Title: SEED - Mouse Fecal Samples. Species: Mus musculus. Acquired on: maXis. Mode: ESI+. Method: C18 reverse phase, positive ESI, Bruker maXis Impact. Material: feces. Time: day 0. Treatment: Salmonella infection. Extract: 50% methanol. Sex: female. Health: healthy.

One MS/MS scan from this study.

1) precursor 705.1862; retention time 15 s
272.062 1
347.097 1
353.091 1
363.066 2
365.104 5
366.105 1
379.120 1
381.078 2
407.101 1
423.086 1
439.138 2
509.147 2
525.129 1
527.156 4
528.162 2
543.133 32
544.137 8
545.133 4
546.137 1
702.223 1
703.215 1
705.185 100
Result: Best ion formula, uncertain: C27H38NaO20+. Confidence 0.53.
